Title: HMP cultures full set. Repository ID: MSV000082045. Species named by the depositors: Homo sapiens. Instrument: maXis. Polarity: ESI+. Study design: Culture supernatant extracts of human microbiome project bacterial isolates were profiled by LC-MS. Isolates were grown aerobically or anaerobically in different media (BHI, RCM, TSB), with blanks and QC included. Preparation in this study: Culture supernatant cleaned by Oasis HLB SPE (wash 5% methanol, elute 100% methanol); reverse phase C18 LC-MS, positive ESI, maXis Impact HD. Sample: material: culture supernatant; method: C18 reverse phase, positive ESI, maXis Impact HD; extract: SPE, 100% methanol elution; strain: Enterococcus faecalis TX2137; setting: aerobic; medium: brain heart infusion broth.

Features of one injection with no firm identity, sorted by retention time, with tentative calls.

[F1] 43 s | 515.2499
102.0553 4 C4H8NO2+
110.0708 14 C5H8N3+
127.0863 6 C6H11N2O+
141.1036 6
155.0847 7 C12H11+
186.1239 13 C8H16N3O2+
214.1207 7
229.1533 5 C11H21N2O3+
244.1291 7 C10H18N3O4+
302.1343 100 C12H20N3O6+
303.1359 16
411.2180 7 C14H31N6O8+ loss of C7H4O
483.2592 9
483.7622 6
C21H35N6O9+; most likely C21H34N6O9 as [M+H]+. No structure assigned. Estimated probability 0.90.
Possible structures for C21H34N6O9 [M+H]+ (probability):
CC(C)C(NC(=O)C(N)CC(N)=O)C(=O)N1CCCC1C(=O)NCC(=O)NC(CCC(=O)O)C(=O)O (in silico) 13%
something else 87%

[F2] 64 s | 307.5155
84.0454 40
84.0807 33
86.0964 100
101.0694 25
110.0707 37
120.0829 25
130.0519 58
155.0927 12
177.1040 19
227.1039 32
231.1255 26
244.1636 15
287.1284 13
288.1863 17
Low-mass fragments fit 86.0964 C5H12N+, 84.0807 C5H10N+, 84.0454 C4H6NO+. Commonly read as 86.0964 (leucine or isoleucine immonium), 84.0807 (lysine or pipecolate immonium), 84.0454 (glutamate or glutamine fragment), though other structures fit.

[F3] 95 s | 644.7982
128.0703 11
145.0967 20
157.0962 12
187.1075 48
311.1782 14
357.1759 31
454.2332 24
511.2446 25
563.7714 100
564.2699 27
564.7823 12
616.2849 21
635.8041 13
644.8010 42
No confident match or formula.

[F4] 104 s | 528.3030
86.0950 12 C5H12N+
116.0702 8 C5H10NO2+
171.0710 10
183.1491 32 C10H19N2O+
211.1445 31 C11H19N2O2+
215.1414 17
217.1178 64 C9H17N2O4+
302.1764 9
312.1913 98 C15H26N3O4+
313.1934 14
314.1964 10
318.1645 75 C13H24N3O6+
515.2416 8
528.3014 100 precursor
Ion formula probably C24H42N5O8+. Estimated probability 0.58.

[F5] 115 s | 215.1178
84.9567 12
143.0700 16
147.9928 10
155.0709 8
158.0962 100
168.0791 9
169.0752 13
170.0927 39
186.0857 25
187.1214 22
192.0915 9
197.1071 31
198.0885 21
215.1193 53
Losses from the precursor: H2O to 197.1071, CO to 187.1214, C2H6O to 169.0752. Low-mass fragments fit 158.0962 C11H12N+.

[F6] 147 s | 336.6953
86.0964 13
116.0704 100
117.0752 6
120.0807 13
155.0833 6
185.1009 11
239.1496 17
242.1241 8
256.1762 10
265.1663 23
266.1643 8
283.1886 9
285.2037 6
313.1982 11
Low-mass fragments fit 120.0807 C8H10N+, 116.0704 C5H10NO2+, 86.0964 C5H12N+.

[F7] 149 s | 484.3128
86.0965 16 C5H12N+
127.0863 22 C6H11N2O+
136.0762 14 C8H10NO+
155.0812 24 C7H11N2O2+
185.1648 10 C10H21N2O+
211.1451 6 C11H19N2O2+
213.1589 9 C11H21N2O2+
215.1391 61 C10H19N2O3+
216.1422 6
233.1288 8 C13H17N2O2+
272.1605 100 C12H22N3O4+
273.1623 11
385.2454 10 C18H33N4O5+ loss of C5H9NO
484.3125 37 precursor
Tentatively CC(C)CC(NC(=O)C(N)C(C)C)C(=O)NCC(=O)N1CCCC1C(=O)NC(C(=O)O)C(C)C or a related isomer (C23H41N5O6, [M+H]+). Estimated probability 0.51.
Possible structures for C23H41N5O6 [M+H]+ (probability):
CC(C)CC(NC(=O)C(N)C(C)C)C(=O)NCC(=O)N1CCCC1C(=O)NC(C(=O)O)C(C)C 23%
CCC(C)C(NC(=O)C(N)C(C)C)C(=O)NCC(=O)N1CCCC1C(=O)NC(C(=O)O)C(C)C (in silico) 3%
something else 74%

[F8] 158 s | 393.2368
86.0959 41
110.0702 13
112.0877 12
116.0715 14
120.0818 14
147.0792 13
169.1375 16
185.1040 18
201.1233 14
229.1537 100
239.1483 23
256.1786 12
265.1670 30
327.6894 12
Low-mass fragments fit 116.0715 C5H10NO2+, 86.0959 C5H12N+. Commonly read as 86.0959 (leucine or isoleucine immonium), though other structures fit.

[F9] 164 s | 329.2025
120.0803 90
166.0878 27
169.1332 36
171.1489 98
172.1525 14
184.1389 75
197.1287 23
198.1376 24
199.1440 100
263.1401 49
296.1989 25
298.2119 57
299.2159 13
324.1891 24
Low-mass fragments fit 120.0803 C8H10N+. Commonly read as 120.0803 (phenylalanine immonium), though other structures fit.

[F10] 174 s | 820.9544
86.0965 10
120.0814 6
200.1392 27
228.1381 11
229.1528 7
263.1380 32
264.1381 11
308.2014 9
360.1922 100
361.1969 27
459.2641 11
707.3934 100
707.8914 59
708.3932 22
Low-mass fragments fit 120.0814 C8H10N+, 86.0965 C5H12N+.

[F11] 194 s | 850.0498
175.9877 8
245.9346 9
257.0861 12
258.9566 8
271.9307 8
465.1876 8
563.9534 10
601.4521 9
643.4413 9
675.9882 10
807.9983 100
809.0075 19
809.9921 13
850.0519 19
Losses from the precursor: C3H6 to 807.9983.

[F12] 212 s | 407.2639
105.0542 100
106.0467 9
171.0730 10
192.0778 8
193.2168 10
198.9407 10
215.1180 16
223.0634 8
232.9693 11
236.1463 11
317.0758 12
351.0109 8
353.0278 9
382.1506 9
Low-mass fragments fit 105.0542 C4H9O3+.

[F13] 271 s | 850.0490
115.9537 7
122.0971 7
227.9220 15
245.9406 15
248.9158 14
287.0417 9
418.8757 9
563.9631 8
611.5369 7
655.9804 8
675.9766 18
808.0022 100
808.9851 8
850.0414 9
Losses from the precursor: C3H6 to 808.0022. Low-mass fragments fit 122.0971 C8H12N+.

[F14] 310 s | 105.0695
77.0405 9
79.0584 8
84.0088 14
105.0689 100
Ion formula probably C8H9+.

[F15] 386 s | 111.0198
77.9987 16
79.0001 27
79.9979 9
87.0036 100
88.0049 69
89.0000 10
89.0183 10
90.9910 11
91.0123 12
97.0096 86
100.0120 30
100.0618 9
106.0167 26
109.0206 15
Losses from the precursor: HF to 91.0123.
